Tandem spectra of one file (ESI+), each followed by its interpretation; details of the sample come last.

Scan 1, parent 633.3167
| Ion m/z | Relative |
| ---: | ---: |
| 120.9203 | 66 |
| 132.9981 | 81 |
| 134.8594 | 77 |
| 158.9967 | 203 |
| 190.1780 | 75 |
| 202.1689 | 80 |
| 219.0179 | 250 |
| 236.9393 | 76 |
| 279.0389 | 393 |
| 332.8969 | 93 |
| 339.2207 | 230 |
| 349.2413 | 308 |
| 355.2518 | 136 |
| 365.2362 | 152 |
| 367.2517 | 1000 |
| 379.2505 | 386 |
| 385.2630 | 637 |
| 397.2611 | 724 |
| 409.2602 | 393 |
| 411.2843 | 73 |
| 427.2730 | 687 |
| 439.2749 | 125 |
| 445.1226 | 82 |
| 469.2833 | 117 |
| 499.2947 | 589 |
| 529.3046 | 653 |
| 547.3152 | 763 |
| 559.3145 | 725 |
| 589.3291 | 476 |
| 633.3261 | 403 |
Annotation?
Mass differences fit CO2 to 589.3291, C2H2O3 to 559.3145, C3H2O3 to 547.3152. Observed at 5.6 min.

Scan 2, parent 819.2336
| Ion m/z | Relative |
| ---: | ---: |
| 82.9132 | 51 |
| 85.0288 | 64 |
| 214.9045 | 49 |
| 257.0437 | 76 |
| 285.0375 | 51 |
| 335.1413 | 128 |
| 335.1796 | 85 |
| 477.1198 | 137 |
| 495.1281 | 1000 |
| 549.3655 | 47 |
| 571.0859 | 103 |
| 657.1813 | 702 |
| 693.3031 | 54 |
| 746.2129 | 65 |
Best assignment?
Ion formula probably C45H39O15+. This scan alone may not settle the call. (p = 0.54). Observed at 5.7 min.
Assigned peaks: 571.0859 C30H19O12+; 495.1281 C26H23O10+; 477.1198 C26H21O9+; 335.1796 C26H23+; 335.1413 C25H19O+; 257.0437 C14H9O5+; 85.0288 C4H5O2+

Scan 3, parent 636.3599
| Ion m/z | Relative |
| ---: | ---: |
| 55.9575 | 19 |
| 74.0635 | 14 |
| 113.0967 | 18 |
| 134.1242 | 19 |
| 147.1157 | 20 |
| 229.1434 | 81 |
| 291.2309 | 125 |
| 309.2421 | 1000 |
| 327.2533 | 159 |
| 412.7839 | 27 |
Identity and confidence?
Tentative formulas, best first: C30H54NO13+ (76% of fragment height). Under C30H54NO13+: fragment formulas: 327.2533 C19H35O4+, 309.2421 C19H33O3+, 291.2309 C19H31O2+, 229.1434 C12H21O4+. Observed at 5.9 min.

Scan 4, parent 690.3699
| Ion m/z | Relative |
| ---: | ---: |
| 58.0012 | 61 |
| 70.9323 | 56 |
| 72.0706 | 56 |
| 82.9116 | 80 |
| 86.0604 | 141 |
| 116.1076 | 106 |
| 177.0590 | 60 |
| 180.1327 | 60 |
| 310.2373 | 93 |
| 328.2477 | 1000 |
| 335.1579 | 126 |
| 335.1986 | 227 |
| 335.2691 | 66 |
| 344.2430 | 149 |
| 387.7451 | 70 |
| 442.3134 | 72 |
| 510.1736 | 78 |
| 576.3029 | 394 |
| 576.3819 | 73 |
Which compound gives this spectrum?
Ion formula probably C33H56NO14+. This scan alone may not settle the call. (p = 0.75). Observed at 6.1 min.
Assigned peaks: 576.3029 C27H46NO12+; 344.2430 C18H34NO5+; 335.1986 C23H27O2+; 328.2477 C18H34NO4+; 310.2373 C18H32NO3+

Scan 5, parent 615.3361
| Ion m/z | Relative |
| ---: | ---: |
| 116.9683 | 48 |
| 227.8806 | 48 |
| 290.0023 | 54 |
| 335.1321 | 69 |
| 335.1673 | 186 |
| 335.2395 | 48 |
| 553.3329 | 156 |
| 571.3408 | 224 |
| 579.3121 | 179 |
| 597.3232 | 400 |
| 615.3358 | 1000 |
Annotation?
C29H52NaO12+; most likely C29H52O12 as [M+Na]+. No structure assigned. This scan alone may not settle the call. (p = 0.81). Observed at 6.0 min.
Assigned peaks: 615.3358 C29H52NaO12+ precursor; 597.3232 C29H50NaO11+ (H2O lost); 553.3329 C28H50NaO9+ (CH2O3 lost); 335.1673 C13H28NaO8+

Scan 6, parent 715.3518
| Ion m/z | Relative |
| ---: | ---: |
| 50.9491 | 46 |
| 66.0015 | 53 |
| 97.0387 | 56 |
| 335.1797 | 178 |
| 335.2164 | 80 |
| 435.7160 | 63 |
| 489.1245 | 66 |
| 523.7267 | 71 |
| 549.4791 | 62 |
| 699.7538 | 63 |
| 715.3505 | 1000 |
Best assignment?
Ion formula probably C33H56NaO15+. Another ion of the same compound would help confirm this. Observed at 6.2 min.

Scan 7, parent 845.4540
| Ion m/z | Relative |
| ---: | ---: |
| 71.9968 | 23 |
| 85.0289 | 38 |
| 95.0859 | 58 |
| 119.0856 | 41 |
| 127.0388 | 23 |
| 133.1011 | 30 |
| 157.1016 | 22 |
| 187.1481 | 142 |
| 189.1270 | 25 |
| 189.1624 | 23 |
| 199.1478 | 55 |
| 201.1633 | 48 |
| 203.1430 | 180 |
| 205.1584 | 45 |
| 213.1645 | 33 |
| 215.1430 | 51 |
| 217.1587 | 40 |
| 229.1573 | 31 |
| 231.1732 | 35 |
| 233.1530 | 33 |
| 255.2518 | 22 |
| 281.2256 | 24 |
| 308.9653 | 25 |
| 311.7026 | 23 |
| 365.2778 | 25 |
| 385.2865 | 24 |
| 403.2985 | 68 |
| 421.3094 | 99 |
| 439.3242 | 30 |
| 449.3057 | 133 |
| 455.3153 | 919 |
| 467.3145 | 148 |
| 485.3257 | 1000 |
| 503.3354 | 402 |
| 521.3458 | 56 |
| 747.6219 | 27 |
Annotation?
[M+H]+ of C42H68O17; a weak lead is CC1(C)CCC2(C(=O)O)C(O)CC3(C)C(=CCC4C5(C)CC(O)C(OC6OC(CO)C(O)C(O)C6OC6OC(CO)C(O)C(O)C6O)C(CO)(CO)C5CCC43C)C2C1 or something close to it. Class: Prenol lipids. (p = 0.52). Observed at 5.8 min.
Assigned peaks: 521.3458 C30H49O7+; 503.3354 C30H47O6+; 485.3257 C30H45O5+; 467.3145 C30H43O4+; 455.3153 C29H43O4+; 449.3057 C30H41O3+; 421.3094 C29H41O2+; 403.2985 C29H39O+; 217.1587 C15H21O+; 215.1430 C15H19O+; 205.1584 C14H21O+; 203.1430 C14H19O+; 201.1633 C15H21+; 199.1478 C15H19+; 187.1481 C14H19+; 119.0856 C9H11+; 95.0859 C7H11+
Possible structures for C42H68O17 [M+H]+ (probability): Platycoside K, CC1(C)CCC2(C(=O)O)C(O)CC3(C)C(=CCC4C5(C)CC(O)C(OC6OC(CO)C(O)C(OC7OC(CO)C(O)C(O)C7O)C6O)C(CO)(CO)C5CCC43C)C2C1, p=0.24; CC1(C)CCC2(C(=O)O)C(O)CC3(C)C(=CCC4C5(C)CC(O)C(OC6OC(CO)C(O)C(O)C6OC6OC(CO)C(O)C(O)C6O)C(CO)(CO)C5CCC43C)C2C1, p=0.07; none of these, p=0.69

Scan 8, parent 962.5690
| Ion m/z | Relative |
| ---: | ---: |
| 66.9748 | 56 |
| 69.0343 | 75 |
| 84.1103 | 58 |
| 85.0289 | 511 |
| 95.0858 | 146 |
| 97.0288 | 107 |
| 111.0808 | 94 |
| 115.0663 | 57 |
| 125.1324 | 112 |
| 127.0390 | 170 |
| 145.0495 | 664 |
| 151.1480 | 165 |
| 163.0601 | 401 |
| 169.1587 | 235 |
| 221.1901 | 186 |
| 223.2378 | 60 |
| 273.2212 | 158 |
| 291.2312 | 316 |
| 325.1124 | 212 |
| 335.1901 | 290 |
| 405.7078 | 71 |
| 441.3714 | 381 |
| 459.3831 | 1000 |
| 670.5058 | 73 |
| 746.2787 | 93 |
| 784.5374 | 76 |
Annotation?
Ion formula probably C48H84NO18+. (p = 0.83). Observed at 6.4 min.
Assigned peaks: 670.5058 C41H68NO6+; 459.3831 C30H51O3+; 441.3714 C30H49O2+; 325.1124 C12H21O10+; 291.2312 C19H31O2+; 273.2212 C19H29O+; 221.1901 C15H25O+; 169.1587 C11H21O+; 163.0601 C6H11O5+; 151.1480 C11H19+; 145.0495 C6H9O4+; 127.0390 C6H7O3+; 125.1324 C9H17+; 111.0808 C7H11O+; 97.0288 C5H5O2+; 95.0858 C7H11+; 85.0289 C4H5O2+; 69.0343 C4H5O+

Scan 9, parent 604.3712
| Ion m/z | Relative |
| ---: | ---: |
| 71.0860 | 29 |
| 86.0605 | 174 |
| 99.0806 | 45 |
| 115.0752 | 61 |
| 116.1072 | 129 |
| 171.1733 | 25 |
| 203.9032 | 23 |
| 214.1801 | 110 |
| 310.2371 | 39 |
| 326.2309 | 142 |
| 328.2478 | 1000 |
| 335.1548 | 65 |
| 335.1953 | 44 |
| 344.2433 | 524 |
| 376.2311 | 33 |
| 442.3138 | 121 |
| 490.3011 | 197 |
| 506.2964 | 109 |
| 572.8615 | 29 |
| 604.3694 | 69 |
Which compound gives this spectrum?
Low-mass fragments fit 116.1072 C6H14NO+, 86.0605 C4H8NO+. Tentative formulas, best first: C30H54NO11+ (88% of fragment height). Observed at 5.9 min.

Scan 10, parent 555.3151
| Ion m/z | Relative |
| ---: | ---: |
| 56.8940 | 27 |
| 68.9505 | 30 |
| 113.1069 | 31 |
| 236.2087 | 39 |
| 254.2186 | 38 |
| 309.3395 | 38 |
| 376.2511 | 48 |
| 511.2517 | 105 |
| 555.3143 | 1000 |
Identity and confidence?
Ion formula probably C29H47O10+. This scan alone may not settle the call. Observed at 5.7 min.

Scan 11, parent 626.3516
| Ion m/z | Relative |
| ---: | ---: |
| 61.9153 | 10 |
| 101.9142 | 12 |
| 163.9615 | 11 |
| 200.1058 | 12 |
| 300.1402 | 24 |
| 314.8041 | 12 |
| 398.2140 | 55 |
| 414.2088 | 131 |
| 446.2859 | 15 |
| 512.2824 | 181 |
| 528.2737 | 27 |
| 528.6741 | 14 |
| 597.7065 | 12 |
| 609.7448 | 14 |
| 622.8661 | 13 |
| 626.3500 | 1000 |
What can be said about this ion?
Ion formula probably C30H53NNaO11+. (p = 0.65). Observed at 5.9 min.
Assigned peaks: 626.3500 C30H53NNaO11+ precursor; 512.2824 C24H43NNaO9+; 446.2859 C24H41NNaO5+; 414.2088 C18H33NNaO8+; 398.2140 C18H33NNaO7+; 300.1402 C12H23NNaO6+

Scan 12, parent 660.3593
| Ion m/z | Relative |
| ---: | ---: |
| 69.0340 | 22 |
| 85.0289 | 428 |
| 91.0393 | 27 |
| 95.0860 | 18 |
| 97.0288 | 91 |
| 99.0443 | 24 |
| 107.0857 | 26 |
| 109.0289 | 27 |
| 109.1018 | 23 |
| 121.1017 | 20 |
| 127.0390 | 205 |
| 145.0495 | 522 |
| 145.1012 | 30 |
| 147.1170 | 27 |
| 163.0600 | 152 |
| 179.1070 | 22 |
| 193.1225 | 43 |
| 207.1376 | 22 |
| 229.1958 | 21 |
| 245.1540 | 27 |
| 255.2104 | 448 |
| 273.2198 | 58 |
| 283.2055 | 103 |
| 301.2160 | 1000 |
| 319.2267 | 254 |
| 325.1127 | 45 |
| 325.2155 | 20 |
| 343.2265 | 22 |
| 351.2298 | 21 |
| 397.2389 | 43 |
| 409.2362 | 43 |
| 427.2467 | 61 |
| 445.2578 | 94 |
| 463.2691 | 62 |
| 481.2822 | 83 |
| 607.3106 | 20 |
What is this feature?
[M+NH4]+ of C32H50O13; a weak lead is Steviolbioside, C=C1CC23CCC4C(C)(C(=O)O)CCCC4(C)C2CCC1(OC1OC(CO)C(O)C(O)C1OC1OC(CO)C(O)C(O)C1O)C3 or something close to it. (p = 0.69). Observed at 5.7 min.
Assigned peaks: 463.2691 C26H39O7+; 325.1127 C12H21O10+; 319.2267 C20H31O3+; 301.2160 C20H29O2+; 283.2055 C20H27O+; 273.2198 C19H29O+; 255.2104 C19H27+; 193.1225 C12H17O2+; 163.0600 C6H11O5+; 145.0495 C6H9O4+; 127.0390 C6H7O3+; 97.0288 C5H5O2+; 85.0289 C4H5O2+
Possible structures for C32H50O13 [M+NH4]+ (probability): Steviolbioside, C=C1CC23CCC4C(C)(C(=O)O)CCCC4(C)C2CCC1(OC1OC(CO)C(O)C(O)C1OC1OC(CO)C(O)C(O)C1O)C3, p=0.16; none of these, p=0.84

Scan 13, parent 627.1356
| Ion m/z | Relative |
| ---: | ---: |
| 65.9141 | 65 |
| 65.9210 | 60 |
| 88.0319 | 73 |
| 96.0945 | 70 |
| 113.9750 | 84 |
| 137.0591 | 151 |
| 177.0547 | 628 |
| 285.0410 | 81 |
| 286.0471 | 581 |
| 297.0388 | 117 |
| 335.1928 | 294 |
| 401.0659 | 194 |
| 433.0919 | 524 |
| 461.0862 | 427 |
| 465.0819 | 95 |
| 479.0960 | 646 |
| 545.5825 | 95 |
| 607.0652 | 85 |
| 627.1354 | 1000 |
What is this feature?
C30H27O15+; most likely C30H26O15 as [M+H]+. No structure assigned. (p = 0.72). Observed at 6.0 min.
Assigned peaks: 627.1354 C30H27O15+ precursor; 479.0960 C25H19O10+; 465.0819 C24H17O10+; 461.0862 C25H17O9+; 433.0919 C24H17O8+; 401.0659 C23H13O7+; 297.0388 C16H9O6+; 286.0471 C15H10O6+•; 177.0547 C10H9O3+; 137.0591 C8H9O2+

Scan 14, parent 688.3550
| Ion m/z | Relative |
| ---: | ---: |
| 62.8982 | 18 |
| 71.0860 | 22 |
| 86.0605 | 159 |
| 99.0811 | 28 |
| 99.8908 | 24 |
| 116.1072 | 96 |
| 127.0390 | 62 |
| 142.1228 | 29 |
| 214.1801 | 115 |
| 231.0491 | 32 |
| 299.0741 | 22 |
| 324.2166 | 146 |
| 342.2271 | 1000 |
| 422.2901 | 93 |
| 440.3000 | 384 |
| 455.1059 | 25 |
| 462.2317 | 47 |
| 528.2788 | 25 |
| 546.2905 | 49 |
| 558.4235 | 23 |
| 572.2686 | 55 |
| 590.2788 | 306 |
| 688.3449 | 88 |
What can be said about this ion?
Tentative formulas, best first: C33H54NO14+ (92% of fragment height). Under C33H54NO14+: assigned ions: 590.2788 C27H44NO13+, 572.2686 C27H42NO12+, 546.2905 C26H44NO11+, 462.2317 C21H36NO10+, 440.3000 C24H42NO6+, 422.2901 C24H40NO5+, 342.2271 C18H32NO5+, 324.2166 C18H30NO4+, 214.1801 C12H24NO2+, 127.0390 C6H7O3+. Observed at 5.9 min.

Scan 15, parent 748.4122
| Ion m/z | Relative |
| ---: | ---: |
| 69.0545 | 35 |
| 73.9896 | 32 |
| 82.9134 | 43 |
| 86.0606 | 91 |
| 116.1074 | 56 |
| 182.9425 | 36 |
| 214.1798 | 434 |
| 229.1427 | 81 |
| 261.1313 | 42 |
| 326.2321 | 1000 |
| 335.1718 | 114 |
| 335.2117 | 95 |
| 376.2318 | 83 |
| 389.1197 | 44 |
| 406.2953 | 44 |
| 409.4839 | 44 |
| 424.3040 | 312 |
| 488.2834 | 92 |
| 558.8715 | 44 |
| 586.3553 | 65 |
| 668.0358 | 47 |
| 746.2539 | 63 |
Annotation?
Mass differences fit C12H20O10 to 424.3040. Low-mass fragments fit 116.1074 C6H14NO+, 86.0606 C4H8NO+. Observed at 6.2 min.

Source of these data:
Organism: Platycodon grandiflorus
MS platform: Orbitrap Fusion
Material: leaf
Setting: botanical garden, adult live plants
Project: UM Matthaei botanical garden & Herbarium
Keywords: Plant peptides
